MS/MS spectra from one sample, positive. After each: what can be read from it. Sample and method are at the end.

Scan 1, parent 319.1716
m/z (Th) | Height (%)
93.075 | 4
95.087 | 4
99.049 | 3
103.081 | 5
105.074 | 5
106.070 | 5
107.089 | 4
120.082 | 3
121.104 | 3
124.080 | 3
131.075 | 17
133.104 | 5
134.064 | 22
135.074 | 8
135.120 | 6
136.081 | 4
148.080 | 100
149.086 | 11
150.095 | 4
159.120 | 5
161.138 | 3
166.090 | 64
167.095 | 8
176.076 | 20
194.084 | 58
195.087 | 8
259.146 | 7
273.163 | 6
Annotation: Candidate ion formulas, none certain: C14H27N2O4S+ 0.39. Eluted at 245 s.

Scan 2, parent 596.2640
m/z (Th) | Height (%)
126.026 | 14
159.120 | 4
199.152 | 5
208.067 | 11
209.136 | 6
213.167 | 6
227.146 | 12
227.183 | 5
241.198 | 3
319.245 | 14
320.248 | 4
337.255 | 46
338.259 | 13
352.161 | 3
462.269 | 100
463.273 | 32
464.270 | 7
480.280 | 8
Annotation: Tentatively 3-Sulfocholyltaurine, CC(CCC(=O)NCCS(=O)(=O)O)C1CCC2C3C(O)CC4CC(OS(=O)(=O)O)CCC4(C)C3CC(O)C12C or a related isomer (C26H45NO10S2, [M+H]+). Eluted at 246 s.
Possible structures for C26H45NO10S2 [M+H]+ (probability): 3-Sulfocholyltaurine, CC(CCC(=O)NCCS(=O)(=O)O)C1CCC2C3C(O)CC4CC(OS(=O)(=O)O)CCC4(C)C3CC(O)C12C: 40%; CC(CCC(=O)NCCS(=O)(=O)O)C1CCC2C3C(OS(=O)(=O)O)CC4CC(O)CCC4(C)C3CC(O)C12C: 13%; CC(CCC(=O)NCCS(=O)(=O)O)C1CCC2C3C(OS(=O)(=O)O)C(O)C4CC(O)CCC4(C)C3CCC12C: 6%; something else: 41%
Peak assignments: 199.152 C12H23S+; 209.136 C13H21S+

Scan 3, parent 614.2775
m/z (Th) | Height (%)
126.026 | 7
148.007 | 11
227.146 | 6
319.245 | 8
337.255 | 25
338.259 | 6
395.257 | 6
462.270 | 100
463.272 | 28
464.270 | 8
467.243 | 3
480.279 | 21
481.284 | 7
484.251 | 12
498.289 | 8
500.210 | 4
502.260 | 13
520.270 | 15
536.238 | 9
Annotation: Candidate ion formulas, none certain: C29H45NO11P+ 0.16. Eluted at 250 s.

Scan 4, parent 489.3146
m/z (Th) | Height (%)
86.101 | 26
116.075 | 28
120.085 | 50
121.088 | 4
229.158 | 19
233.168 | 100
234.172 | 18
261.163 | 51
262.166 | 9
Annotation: Tentative composition C26H41N4O5+. Class: Polypeptides. A better scan would help confirm this. Eluted at 264 s.
Peak assignments: 233.168 C14H21N2O+

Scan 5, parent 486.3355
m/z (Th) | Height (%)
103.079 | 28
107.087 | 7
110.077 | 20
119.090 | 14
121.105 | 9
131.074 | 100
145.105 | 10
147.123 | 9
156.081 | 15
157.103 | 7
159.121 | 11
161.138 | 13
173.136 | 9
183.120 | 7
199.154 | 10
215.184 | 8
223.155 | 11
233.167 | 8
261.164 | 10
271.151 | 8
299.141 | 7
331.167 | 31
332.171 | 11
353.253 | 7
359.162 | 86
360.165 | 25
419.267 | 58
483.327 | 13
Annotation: By mass alone: 157.103 C12H13+, 107.087 C8H11+. Eluted at 277 s.

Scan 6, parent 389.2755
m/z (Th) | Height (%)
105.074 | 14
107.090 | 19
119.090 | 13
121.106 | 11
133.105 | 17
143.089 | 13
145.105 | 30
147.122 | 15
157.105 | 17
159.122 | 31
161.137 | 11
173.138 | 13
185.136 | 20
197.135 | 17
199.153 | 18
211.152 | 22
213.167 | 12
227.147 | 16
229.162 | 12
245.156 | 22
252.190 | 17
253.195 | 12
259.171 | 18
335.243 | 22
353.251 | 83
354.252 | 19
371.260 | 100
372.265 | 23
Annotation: Precursor loses 3 H2O to 335.243. Eluted at 282 s.

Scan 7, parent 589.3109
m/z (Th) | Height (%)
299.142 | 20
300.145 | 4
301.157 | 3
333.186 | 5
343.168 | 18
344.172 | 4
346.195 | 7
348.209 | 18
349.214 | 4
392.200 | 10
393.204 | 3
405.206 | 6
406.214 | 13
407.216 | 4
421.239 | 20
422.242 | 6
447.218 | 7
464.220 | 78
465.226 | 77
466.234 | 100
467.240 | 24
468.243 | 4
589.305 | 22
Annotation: Ion C33H41N4O6+, likely [M+H]+ of C33H40N4O6; structure open. Eluted at 293 s.
Possible structures for C33H40N4O6 [M+H]+ (probability): CC=C1C(=CC2=NC(=Cc3[nH]c(CC4NC(=O)C(CC)=C4C)c(C)c3CCC(=O)O)C(CCC(=O)O)=C2C)NC(=O)C1C (in silico): 13%; something else: 87%
Peak assignments: 299.142 C17H19N2O3+; 343.168 C19H23N2O4+; 346.195 C22H24N3O+; 348.209 C22H26N3O+; 406.214 C24H28N3O3+ loss of C9H13NO3; 447.218 C28H31O5+ loss of C5H10N4O; 465.226 C28H33O6+ loss of C5H8N4; 466.234 C26H32N3O5+ loss of C7H9NO; 589.305 C33H41N4O6+ precursor

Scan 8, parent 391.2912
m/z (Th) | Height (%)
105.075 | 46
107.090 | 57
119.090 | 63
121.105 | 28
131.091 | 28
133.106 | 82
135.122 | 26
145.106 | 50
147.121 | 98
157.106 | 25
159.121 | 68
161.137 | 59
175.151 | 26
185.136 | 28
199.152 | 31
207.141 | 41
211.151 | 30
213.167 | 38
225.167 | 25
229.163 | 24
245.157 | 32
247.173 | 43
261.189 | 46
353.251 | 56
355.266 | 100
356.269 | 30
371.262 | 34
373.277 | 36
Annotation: Candidate ion formulas, none certain: C21H43O4S+ 0.25. Eluted at 295 s.

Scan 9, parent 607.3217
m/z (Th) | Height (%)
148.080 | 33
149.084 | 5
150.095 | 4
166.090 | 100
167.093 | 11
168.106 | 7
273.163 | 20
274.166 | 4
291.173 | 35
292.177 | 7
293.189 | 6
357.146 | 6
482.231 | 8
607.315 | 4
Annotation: Ion C33H43N4O7+, likely [M+H]+ of C33H42N4O7; structure open. Some main peaks are unassigned, so the spectrum may be mixed. Eluted at 298 s.

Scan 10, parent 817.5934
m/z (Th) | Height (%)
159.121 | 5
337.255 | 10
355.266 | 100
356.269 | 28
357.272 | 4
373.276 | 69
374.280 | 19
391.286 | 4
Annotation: Tentative composition C48H81O10+. A better scan would help confirm this. Eluted at 300 s.
Possible structures for C24H40O5 [2M+H]+ (probability): cholic acid, CC(CCC(=O)O)C1CCC2C3C(O)CC4CC(O)CCC4(C)C3CC(O)C12C: 30%; something else: 70%
Peak assignments: 337.255 C24H33O+; 355.266 C24H35O2+; 373.276 C24H37O3+; 391.286 C24H39O4+

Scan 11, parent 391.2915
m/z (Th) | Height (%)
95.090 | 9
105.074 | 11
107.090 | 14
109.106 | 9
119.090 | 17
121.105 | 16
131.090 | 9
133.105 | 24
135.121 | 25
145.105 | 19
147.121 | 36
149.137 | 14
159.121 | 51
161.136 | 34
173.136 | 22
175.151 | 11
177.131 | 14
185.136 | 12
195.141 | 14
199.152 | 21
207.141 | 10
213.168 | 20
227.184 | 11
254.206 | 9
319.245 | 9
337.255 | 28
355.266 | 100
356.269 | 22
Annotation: Candidate ion formulas, none certain: C21H43O4S+ 0.13. Eluted at 302 s.

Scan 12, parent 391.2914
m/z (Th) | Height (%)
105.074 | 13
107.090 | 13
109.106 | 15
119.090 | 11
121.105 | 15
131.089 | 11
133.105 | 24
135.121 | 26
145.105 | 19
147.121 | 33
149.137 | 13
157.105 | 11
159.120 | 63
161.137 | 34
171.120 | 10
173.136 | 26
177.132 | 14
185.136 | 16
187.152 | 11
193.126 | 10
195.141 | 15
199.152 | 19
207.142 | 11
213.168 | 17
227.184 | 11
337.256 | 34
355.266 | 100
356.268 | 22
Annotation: Candidate ion formulas, none certain: C21H43O4S+ 0.15. Eluted at 303 s.

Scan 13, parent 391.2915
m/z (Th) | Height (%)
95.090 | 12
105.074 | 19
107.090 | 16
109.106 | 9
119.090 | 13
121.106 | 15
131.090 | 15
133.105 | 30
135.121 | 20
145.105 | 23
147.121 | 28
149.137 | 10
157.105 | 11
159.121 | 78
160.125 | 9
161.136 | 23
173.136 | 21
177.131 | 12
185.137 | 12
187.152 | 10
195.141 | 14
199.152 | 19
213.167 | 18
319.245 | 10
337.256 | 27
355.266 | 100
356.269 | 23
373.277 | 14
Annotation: Candidate ion formulas, none certain: C21H43O4S+ 0.13. Eluted at 311 s.

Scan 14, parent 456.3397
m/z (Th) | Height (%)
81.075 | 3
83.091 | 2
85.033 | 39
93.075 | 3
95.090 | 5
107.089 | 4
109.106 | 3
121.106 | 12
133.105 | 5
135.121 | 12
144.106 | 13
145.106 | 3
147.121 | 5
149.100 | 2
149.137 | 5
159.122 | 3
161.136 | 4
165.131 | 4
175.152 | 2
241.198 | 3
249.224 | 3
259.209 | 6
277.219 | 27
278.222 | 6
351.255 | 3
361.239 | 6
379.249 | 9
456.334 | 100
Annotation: Tentative composition C25H46NO6+. Eluted at 335 s.

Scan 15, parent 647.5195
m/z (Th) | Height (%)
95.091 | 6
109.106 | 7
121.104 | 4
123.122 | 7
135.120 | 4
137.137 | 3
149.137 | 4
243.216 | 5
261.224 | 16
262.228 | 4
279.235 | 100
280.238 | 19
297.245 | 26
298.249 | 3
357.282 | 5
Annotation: Tentative composition C36H71O9+. Eluted at 372 s.
Peak assignments: 261.224 C18H29O+; 279.235 C18H31O2+; 297.245 C18H33O3+

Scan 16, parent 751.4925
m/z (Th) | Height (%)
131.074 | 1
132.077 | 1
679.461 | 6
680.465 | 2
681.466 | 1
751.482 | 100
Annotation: Tentative composition C36H72NaO14+. This ion alone may not settle the call. Eluted at 380 s.

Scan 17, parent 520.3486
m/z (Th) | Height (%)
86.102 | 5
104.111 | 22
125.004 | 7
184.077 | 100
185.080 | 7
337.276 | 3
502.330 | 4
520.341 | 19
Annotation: Ion C26H51NO7P+, likely [M+H]+ of C26H50NO7P; structure open. Eluted at 387 s.
Peak assignments: 184.077 C12H10NO+; 520.341 C26H51NO7P+ precursor

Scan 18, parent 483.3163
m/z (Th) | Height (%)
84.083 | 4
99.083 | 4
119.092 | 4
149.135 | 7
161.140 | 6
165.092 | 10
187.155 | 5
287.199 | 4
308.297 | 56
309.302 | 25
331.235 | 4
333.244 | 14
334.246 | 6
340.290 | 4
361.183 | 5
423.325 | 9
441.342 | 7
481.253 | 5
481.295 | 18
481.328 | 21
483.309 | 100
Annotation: By mass alone: 161.140 C6H17N4O+, 149.135 C11H17+, 84.083 C5H10N+. Eluted at 399 s.

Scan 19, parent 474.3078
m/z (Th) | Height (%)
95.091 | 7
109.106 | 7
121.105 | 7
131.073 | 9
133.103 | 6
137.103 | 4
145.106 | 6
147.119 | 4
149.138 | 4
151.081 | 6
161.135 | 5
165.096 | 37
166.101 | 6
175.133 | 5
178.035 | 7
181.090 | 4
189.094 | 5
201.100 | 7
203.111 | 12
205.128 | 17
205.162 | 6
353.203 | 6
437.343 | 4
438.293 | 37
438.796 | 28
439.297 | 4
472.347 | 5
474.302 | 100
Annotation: By mass alone: 161.135 C12H17+, 147.119 C11H15+, 133.103 C10H13+. Eluted at 429 s.

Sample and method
Sample origin: Mus musculus
Acquired on: impact
Health: Chagas disease (infected)
Treatment: Trypanosoma cruzi infection (CL+Luc)
Method: LC-MS C18 positive ESI, maXis Impact
Latitude and longitude as deposited: 32.84 N, 117.26 W
Material: feces
Extract: 50% methanol
Infection phase: post
Time: day 7 post-infection
Accession: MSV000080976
